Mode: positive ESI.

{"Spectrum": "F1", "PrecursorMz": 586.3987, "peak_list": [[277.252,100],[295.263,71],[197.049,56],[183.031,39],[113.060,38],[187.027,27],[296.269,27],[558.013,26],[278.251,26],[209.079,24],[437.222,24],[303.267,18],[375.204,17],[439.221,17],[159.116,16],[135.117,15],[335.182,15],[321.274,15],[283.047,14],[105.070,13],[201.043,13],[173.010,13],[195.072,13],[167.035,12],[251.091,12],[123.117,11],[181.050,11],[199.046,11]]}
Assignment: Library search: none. Formula: undetermined. Small ions: 159.116 C12H15+, 135.117 C10H15+, 123.117 C9H15+, 113.060 C6H9O2+, 105.070 C8H9+. tR 674 s.

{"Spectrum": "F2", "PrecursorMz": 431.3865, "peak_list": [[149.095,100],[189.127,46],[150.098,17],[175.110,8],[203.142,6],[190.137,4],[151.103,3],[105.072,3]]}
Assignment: [M+H]+ of C29H50O2; a weak lead is alpha-Tocopherol, Cc1c(C)c2c(c(C)c1O)CCC(C)(CCCC(C)CCCC(C)CCCC(C)C)O2 or something close to it. Likely class: Prenol lipids. tR 659 s.
Peak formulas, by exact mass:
- 149.095: C10H13O+
- 189.127: C13H17O+
- 203.142: C14H19O+
Possible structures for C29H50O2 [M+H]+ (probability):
- alpha-Tocopherol, Cc1c(C)c2c(c(C)c1O)CCC(C)(CCCC(C)CCCC(C)CCCC(C)C)O2: 0.06
- Cc1cc(C)c2c(c1C)OC(C)(CCCC(C)CCCC(C)CCCC(C)C)C(O)C2: 0.06
- Cc1cc(C)c2c(c1C)OC(C)(CCCC(C)CCCC(C)CCCC(C)CO)CC2 (in silico): 0.06
- Cc1c(C)c2c(c(C)c1O)CC(C)(CCCC(C)CCCC(C)CCCC(C)C)OC2: 0.04
- not listed: 0.78

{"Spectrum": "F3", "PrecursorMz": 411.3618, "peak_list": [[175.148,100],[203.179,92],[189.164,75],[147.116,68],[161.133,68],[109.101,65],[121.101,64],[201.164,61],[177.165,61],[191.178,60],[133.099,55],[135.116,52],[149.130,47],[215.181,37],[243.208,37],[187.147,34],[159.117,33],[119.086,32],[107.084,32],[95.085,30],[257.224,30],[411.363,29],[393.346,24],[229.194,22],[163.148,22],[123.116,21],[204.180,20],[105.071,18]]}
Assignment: C29H47O+; most likely C29H46O as [M+H]+. No structure assigned. tR 677 s.
Peak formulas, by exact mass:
- 95.085: C7H11+
- 109.101: C8H13+
- 119.086: C9H11+
- 121.101: C9H13+
- 123.116: C9H15+
- 135.116: C10H15+
- 147.116: C11H15+
- 159.117: C12H15+
- 161.133: C12H17+
- 163.148: C12H19+
- 175.148: C13H19+
- 187.147: C14H19+
- 189.164: C14H21+
- 201.164: C15H21+
- 203.179: C15H23+
- 229.194: C17H25+
- 411.363: precursor
Possible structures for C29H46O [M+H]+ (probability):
- CC1(C)CCC2CCC3(C)C(=CCC4C5(C)CCC(=O)C(C)(C)C5CCC43C)C2C1: 0.26
- CC1CCC2(C)CCC3(C)C(=CCC4C5(C)CCC(=O)C(C)C5CCC43C)C2C1C: 0.03
- not listed: 0.71

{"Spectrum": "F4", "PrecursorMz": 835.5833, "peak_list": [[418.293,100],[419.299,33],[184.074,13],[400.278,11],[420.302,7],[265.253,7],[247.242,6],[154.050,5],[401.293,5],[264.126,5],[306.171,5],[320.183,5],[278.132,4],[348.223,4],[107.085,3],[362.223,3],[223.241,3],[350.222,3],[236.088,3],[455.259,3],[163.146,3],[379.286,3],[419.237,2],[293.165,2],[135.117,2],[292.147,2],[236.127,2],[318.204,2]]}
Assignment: C50H79N2O8+; most likely C25H39NO4 as [2M+H]+. No structure assigned. Another ion of the same compound would help confirm this. tR 699 s.
Peak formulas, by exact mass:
- 154.050: C7H8NO3+
- 184.074: C12H10NO+
- 247.242: C18H31+
- 265.253: C18H33O+
- 320.183: C18H26NO4+
- 401.293: C28H37N2+
- 418.293: C25H40NO4+

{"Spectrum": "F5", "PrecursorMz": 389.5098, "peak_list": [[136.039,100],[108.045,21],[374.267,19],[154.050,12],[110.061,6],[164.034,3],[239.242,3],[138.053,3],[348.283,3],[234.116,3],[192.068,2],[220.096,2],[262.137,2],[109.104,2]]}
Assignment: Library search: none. Formula: undetermined. Small ions: 154.050 C7H8NO3+, 110.061 C6H8NO+, 108.045 C6H6NO+. tR 679 s.

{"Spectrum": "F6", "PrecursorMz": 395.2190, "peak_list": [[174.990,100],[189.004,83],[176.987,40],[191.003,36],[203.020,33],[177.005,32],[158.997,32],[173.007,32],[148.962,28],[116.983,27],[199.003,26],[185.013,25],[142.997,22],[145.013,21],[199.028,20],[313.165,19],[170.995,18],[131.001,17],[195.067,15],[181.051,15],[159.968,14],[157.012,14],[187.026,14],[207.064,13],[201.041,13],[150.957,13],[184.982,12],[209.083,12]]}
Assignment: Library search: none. Formula: undetermined. Small ions: 145.013 C5H5O5+, 142.997 C5H3O5+. tR 693 s.

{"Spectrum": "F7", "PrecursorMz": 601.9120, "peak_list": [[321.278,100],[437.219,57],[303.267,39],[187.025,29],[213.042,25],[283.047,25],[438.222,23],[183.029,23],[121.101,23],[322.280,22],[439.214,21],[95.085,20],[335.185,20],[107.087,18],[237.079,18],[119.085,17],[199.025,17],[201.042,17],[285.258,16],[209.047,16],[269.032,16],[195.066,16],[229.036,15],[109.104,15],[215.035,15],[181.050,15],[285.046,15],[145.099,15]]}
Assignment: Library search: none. Formula: undetermined. Small ions: 121.101 C9H13+, 119.085 C9H11+, 95.085 C7H11+. tR 672 s.

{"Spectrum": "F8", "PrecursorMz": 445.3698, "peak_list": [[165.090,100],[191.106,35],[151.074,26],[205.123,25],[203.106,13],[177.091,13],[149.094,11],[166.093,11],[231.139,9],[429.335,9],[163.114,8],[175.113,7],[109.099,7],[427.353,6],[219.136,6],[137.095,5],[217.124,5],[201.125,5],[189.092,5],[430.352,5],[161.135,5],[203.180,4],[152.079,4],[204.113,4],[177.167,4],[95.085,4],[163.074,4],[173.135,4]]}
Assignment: Composition C29H49O3+; not identified further. A better scan would help confirm this. tR 707 s.
Peak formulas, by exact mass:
- 95.085: C7H11+
- 151.074: C9H11O2+
- 163.074: C10H11O2+
- 165.090: C10H13O2+
- 177.091: C11H13O2+
- 191.106: C12H15O2+
- 203.106: C13H15O2+
- 205.123: C13H17O2+
- 231.139: C15H19O2+
- 429.335: C28H45O3+ (CH4 lost)

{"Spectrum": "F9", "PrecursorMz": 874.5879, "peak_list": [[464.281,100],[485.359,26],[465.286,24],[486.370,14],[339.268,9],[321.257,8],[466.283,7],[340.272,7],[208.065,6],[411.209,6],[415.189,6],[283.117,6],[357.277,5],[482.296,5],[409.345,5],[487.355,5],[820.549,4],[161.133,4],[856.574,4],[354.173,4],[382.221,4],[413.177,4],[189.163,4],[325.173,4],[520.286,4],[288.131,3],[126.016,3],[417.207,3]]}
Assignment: [M+H]+ of C50H83NO9S; a weak lead is CC(CCC(=O)OC1CC2CC(O)CCC2(C)C2CCC3(C)C(C(C)CCC(=O)NCCS(=O)(=O)O)CCC3C12)C1CCC2C3C(O)CC4CC(O)CCC4(C)C3CCC12C or something close to it. Likely class: Steroids and steroid derivatives. tR 704 s.
Peak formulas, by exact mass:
- 161.133: C12H17+
- 283.117: C14H19O6+
- 321.257: C24H33+
- 339.268: C24H35O+
- 357.277: C24H37O2+
- 409.345: C29H45O+
- 411.209: C32H27+
- 415.189: C27H27O4+
- 485.359: C31H49O4+
- 487.355: C34H47O2+
- 856.574: C50H82NO8S+ (H2O lost)
Possible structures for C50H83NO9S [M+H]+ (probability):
- CC(CCC(=O)OC1CCC2(C)C(CCC3C2CC(O)C2(C)C(C(C)CCC(=O)NCCS(=O)(=O)O)CCC32)C1)C1CCC2C3C(O)CC4CC(O)CCC4(C)C3CCC12C: 0.18
- CC(CCC(=O)OC1CCC2(C)C(C1)CC(O)C1C2CCC2(C)C(C(C)CCC(=O)NCCS(=O)(=O)O)CCC12)C1CCC2C3C(O)CC4CC(O)CCC4(C)C3CCC12C: 0.10
- CC(CCC(=O)OC1CC2CC(O)CCC2(C)C2CCC3(C)C(C(C)CCC(=O)NCCS(=O)(=O)O)CCC3C12)C1CCC2C3C(O)CC4CC(O)CCC4(C)C3CCC12C: 0.04
- not listed: 0.68

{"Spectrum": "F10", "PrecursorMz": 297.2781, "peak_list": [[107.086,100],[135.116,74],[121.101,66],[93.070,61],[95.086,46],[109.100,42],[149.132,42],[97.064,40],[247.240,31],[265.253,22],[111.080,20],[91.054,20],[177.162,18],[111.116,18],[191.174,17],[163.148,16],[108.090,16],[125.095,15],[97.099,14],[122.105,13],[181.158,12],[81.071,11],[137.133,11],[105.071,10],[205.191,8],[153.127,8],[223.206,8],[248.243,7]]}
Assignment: C19H37O2+; most likely C19H36O2 as [M+H]+. No structure assigned. Likely class: Fatty Acyls. tR 668 s.
Peak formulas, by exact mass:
- 81.071: C6H9+
- 91.054: C7H7+
- 93.070: C7H9+
- 95.086: C7H11+
- 97.064: C6H9O+
- 107.086: C8H11+
- 109.100: C8H13+
- 111.080: C7H11O+
- 111.116: C8H15+
- 121.101: C9H13+
- 125.095: C8H13O+
- 135.116: C10H15+
- 137.133: C10H17+
- 149.132: C11H17+
- 153.127: C10H17O+
- 163.148: C12H19+
- 181.158: C12H21O+
- 223.206: C15H27O+ (C4H10O lost)
- 247.240: C18H31+ (CH6O2 lost)
- 265.253: C18H33O+ (CH4O lost)

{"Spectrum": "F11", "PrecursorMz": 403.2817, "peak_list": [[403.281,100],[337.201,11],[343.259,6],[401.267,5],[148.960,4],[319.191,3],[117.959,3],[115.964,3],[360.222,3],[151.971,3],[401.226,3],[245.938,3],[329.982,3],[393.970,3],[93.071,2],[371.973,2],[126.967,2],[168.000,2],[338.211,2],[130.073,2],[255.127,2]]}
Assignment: Composition C23H40NaO4+; not identified further. Another ion of the same compound would help confirm this. tR 659 s.

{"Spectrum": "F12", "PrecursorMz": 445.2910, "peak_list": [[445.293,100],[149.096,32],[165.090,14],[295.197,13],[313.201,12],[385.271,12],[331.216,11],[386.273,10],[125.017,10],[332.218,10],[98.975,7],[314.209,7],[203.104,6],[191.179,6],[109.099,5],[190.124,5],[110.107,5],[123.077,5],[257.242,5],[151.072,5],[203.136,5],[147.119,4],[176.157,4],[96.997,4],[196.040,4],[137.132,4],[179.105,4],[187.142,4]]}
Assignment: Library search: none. Formula: undetermined. Mass differences fit C2H4O2 to 385.271. Small ions: 137.132 C10H17+. tR 691 s.

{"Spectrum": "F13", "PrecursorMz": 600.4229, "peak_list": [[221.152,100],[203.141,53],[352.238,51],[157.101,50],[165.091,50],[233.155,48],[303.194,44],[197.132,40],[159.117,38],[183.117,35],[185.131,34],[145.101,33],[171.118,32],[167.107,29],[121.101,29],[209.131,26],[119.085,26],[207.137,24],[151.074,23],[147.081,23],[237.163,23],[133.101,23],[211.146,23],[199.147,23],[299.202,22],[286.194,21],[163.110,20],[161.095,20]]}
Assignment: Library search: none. Formula: undetermined. Small ions: 159.117 C12H15+, 157.101 C12H13+, 145.101 C11H13+, 133.101 C10H13+, 121.101 C9H13+, 119.085 C9H11+. tR 680 s.

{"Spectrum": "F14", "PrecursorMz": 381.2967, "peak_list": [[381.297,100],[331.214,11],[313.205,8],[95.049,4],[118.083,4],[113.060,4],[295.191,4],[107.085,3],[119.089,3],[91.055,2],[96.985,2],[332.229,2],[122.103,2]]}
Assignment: Composition C21H42NaO4+; not identified further. Another ion of the same compound would help confirm this. tR 691 s.

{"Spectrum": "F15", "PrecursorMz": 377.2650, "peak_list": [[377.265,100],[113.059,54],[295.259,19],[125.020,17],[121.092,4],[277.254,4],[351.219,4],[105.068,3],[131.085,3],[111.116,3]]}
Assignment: Ion formula probably C21H38NaO4+. tR 673 s.
Peak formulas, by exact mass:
- 111.116: C8H15+
- 113.059: C6H9O2+
- 125.020: C4H6NaO3+
- 131.085: C10H11+
- 295.259: C17H36NaO2+ (C4H2O2 lost)
- 377.265: precursor
Possible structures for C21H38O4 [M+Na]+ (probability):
- CCCCCCC=CCCCCCCCC(=O)CC(O)COC(C)=O (in silico): 0.13
- not listed: 0.87

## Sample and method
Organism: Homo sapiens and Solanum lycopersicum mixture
Acquired on: maXis
Study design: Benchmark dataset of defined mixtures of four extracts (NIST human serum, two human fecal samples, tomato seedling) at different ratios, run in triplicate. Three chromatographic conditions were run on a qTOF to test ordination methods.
Sample metadata: serum percent: 20; extract: 70/30 methanol/water, SPE Oasis HLB; material: mixture of human serum (NIST SRM 1950), human fecal extracts and tomato seedling extract
Data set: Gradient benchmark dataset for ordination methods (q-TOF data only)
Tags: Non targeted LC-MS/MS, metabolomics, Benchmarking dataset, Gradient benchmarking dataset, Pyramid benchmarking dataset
